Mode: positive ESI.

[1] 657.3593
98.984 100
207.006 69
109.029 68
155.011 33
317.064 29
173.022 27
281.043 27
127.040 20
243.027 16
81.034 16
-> Fragments with one fitting formula: 127.040 C6H7O3+, 109.029 C6H5O2+, 81.034 C5H5O+. Elutes at 5.3 min.

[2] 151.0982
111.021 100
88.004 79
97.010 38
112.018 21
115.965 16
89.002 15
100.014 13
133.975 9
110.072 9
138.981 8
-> Tentative composition C7H11N4+. The call may need more than this one scan. Some main peaks are unassigned, so the spectrum may be mixed. Elutes at 7.2 min.

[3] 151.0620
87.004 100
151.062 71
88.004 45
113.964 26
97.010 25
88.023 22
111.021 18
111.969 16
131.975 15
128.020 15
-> Tentative composition C5H12NO2S+. The selected precursor is its M+1 isotope peak. Elutes at 8.0 min.

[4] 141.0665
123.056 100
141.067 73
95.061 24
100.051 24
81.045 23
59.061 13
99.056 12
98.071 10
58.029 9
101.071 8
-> [M+H]+ of C6H8N2O2; a weak lead is imidazole propionate, O=C(O)CCc1c[nH]cn1 or something close to it. (p = 0.52). Elutes at 5.8 min.
Peak assignments: 141.067: C6H9N2O2+ (precursor); 123.056: C6H7N2O+ (loss of H2O); 99.056: C4H7N2O+ (loss of C2H2O); 95.061: C5H7N2+ (loss of CH2O2); 81.045: C4H5N2+ (loss of C2H4O2); 59.061: C2H7N2+ (loss of C4H2O2); 58.029: C2H4NO+ (loss of C4H5NO)
Ranked candidates for C6H8N2O2 [M+H]+: imidazole propionate, O=C(O)CCc1c[nH]cn1: 43%; 2-(1,2-dihydropyrazin-2-yl)acetic acid, O=C(O)CC1C=NC=CN1: 5%; something else: 52%

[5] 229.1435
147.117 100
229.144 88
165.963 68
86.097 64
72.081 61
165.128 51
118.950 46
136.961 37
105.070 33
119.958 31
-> Precursor loses CH2O2 + H2O to 165.128. Fragments with one fitting formula: 165.128 C11H17O+, 86.097 C5H12N+, 72.081 C4H10N+. Elutes at 8.0 min.

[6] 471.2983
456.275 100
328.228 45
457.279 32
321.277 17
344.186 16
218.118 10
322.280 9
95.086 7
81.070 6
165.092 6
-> Fragments with one fitting formula: 95.086 C7H11+, 81.070 C6H9+. Elutes at 5.5 min.

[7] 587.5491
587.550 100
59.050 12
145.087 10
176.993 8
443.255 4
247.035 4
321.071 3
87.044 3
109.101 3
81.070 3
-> The ion is C36H72N2NaO2+. Another ion of the same compound would help confirm this. Elutes at 7.6 min.

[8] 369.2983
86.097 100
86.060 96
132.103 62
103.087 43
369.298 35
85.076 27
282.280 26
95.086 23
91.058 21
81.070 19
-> Fragments with one fitting formula: 132.103 C6H14NO2+, 103.087 C4H11N2O+, 95.086 C7H11+, 86.097 C5H12N+, 86.060 C4H8NO+, 85.076 C4H9N2+, 81.070 C6H9+. Elutes at 5.7 min.

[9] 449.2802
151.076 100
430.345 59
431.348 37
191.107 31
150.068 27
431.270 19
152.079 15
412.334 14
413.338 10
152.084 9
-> Precursor loses H2O to 431.270. Fragments with one fitting formula: 151.076 C9H11O2+. Elutes at 5.6 min.

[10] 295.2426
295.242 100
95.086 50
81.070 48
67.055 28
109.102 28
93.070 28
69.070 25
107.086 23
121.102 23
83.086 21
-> Formula candidates: C22H31+ (95% of fragment height). If C22H31+: main product ions: 109.102 C8H13+, 107.086 C8H11+, 95.086 C7H11+, 93.070 C7H9+, 83.086 C6H11+, 81.070 C6H9+, 69.070 C5H9+, 67.055 C5H7+. Elutes at 5.5 min.

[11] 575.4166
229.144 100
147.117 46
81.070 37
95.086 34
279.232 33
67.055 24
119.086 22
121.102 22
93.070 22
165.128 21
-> Fragments with one fitting formula: 165.128 C11H17O+, 147.117 C11H15+, 119.086 C9H11+, 95.086 C7H11+, 93.070 C7H9+, 81.070 C6H9+, 67.055 C5H7+. Elutes at 5.1 min.

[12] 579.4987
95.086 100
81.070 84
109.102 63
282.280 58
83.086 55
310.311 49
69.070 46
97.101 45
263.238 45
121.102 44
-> Fragments with one fitting formula: 109.102 C8H13+, 97.101 C7H13+, 95.086 C7H11+, 83.086 C6H11+, 81.070 C6H9+, 69.070 C5H9+. Elutes at 6.4 min.

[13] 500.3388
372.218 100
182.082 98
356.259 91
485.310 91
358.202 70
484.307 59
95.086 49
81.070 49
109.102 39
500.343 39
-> Formula candidates: C30H46NO5+ (86% of fragment height). Fragments with one fitting formula: 109.102 C8H13+, 95.086 C7H11+, 81.070 C6H9+. Elutes at 5.7 min.

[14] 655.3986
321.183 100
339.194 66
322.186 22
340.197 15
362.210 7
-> Tentative composition C40H56NaO6+. (p = 0.75). Elutes at 5.0 min.
Peak assignments: 339.194: C20H28NaO3+; 321.183: C20H26NaO2+

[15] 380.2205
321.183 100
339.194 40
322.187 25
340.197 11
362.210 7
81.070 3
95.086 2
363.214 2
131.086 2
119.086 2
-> Formula candidates: C17H35NO6P+ (77% of fragment height). If right, neutral C17H34NO6P, [M+H]+. If C17H35NO6P+: main product ions: 362.210 C17H33NO5P+, 339.194 C15H32O6P+, 321.183 C15H30O5P+. Elutes at 5.0 min.

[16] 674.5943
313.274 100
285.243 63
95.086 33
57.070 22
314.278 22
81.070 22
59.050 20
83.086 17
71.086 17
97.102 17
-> C39H80NO7+; most likely C39H76O7 as [M+NH4]+. No structure assigned. (p = 0.71). Elutes at 7.3 min.
Peak assignments: 313.274: C19H37O3+; 285.243: C17H33O3+; 97.102: C7H13+; 95.086: C7H11+; 83.086: C6H11+; 81.070: C6H9+; 71.086: C5H11+; 59.050: C3H7O+; 57.070: C4H9+

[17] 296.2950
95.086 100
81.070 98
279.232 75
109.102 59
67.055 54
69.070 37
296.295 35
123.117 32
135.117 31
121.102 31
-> Tentative composition C19H38NO+. This scan alone may not settle the call. (p = 0.89). Elutes at 5.7 min.
Peak assignments: 296.295: C19H38NO+ (precursor); 135.117: C10H15+; 123.117: C9H15+; 109.102: C8H13+; 95.086: C7H11+; 81.070: C6H9+; 69.070: C5H9+; 67.055: C5H7+

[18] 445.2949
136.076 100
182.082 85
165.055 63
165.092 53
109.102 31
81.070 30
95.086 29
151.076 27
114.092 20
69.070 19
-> Formula candidates: C22H42ClN4O3+ (96% of fragment height). Fragments with one fitting formula: 151.076 C9H11O2+, 136.076 C8H10NO+, 114.092 C6H12NO+, 109.102 C8H13+, 95.086 C7H11+, 81.070 C6H9+, 69.070 C5H9+. Elutes at 5.5 min.

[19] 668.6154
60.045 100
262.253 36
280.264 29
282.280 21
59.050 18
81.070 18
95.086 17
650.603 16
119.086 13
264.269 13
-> Fragments with one fitting formula: 119.086 C9H11+, 95.086 C7H11+, 81.070 C6H9+, 60.045 C2H6NO+, 59.050 C3H7O+. Elutes at 6.2 min.

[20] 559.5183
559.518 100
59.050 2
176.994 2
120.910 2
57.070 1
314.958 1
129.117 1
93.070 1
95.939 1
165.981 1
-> The ion is C34H68N2NaO2+. Another ion of the same compound would help confirm this. Elutes at 7.6 min.

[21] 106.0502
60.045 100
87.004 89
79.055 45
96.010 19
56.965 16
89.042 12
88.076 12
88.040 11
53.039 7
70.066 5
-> [M+H]+ of C3H7NO3, probably SERINE, NC(CO)C(=O)O. Some main peaks are unassigned, so the spectrum may be mixed. Elutes at 8.4 min.

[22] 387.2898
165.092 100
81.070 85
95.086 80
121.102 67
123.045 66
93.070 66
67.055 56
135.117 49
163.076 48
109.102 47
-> Tentative composition C25H39O3+. (p = 0.70). Elutes at 5.3 min.
Peak assignments: 165.092: C10H13O2+; 163.076: C10H11O2+; 135.117: C10H15+; 123.045: C7H7O2+; 109.102: C8H13+; 95.086: C7H11+; 93.070: C7H9+; 81.070: C6H9+; 67.055: C5H7+

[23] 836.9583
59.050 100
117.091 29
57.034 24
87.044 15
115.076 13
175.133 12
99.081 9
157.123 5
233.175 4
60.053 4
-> Fragments with one fitting formula: 157.123 C9H17O2+, 117.091 C6H13O2+, 115.076 C6H11O2+, 99.081 C6H11O+, 87.044 C4H7O2+, 59.050 C3H7O+, 57.034 C3H5O+. Elutes at 6.0 min.

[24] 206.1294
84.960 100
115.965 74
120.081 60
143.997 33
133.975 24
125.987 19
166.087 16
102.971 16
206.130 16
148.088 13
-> Fragments with one fitting formula: 148.088 C8H10N3+, 120.081 C8H10N+. Elutes at 7.7 min.

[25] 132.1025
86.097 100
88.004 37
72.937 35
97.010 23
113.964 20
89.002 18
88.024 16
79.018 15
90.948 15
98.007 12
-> C6H14NO2+; most likely C6H13NO2 as [M+H]+. No structure assigned. Some main peaks are unassigned, so the spectrum may be mixed. Elutes at 8.9 min.

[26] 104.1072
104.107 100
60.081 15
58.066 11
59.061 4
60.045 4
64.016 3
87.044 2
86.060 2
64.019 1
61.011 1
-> [M]+ of C5H14NO; a weak lead is Choline, C[N+](C)(C)CCO or something close to it. Likely class: Organonitrogen compounds. (p = 0.67). Elutes at 5.9 min.
Peak assignments: 104.107: C5H14NO+ (precursor); 60.081: C3H10N+ (loss of C2H4O); 60.045: C2H6NO+ (loss of C3H8); 58.066: C3H8N+ (loss of C2H6O)
Ranked candidates for C5H14NO [M]+: Choline, C[N+](C)(C)CCO: 47%; something else: 53%

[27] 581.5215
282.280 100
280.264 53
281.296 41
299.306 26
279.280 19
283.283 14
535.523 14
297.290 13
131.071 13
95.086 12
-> Fragments with one fitting formula: 131.071 C6H11O3+, 95.086 C7H11+. Elutes at 6.6 min.

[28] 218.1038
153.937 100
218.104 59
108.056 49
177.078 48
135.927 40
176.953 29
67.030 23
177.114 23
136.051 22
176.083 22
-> Fragments with one fitting formula: 108.056 C5H6N3+, 67.030 C3H3N2+. Elutes at 7.5 min.

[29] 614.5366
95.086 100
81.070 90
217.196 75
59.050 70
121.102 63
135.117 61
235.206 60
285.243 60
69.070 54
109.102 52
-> C36H72NO6+; most likely C36H68O6 as [M+NH4]+. No structure assigned. (p = 0.89). Elutes at 6.0 min.
Peak assignments: 285.243: C17H33O3+; 235.206: C16H27O+; 217.196: C16H25+; 135.117: C10H15+; 109.102: C8H13+; 95.086: C7H11+; 81.070: C6H9+; 69.070: C5H9+; 59.050: C3H7O+

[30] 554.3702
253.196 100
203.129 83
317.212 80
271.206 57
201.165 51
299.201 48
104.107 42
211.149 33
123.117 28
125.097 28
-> Tentative composition C30H52NO8+. (p = 0.70). Elutes at 5.1 min.
Peak assignments: 317.212: C20H29O3+; 299.201: C20H27O2+; 271.206: C19H27O+; 253.196: C19H25+; 211.149: C16H19+; 203.129: C10H19O4+; 201.165: C15H21+; 125.097: C8H13O+; 123.117: C9H15+

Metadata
Organism or sample type: Mus musculus
Mass spectrometer: Q Exactive
Material: feces
Data set: ApoE hypoxia additional mice for 3D mouse manuscript
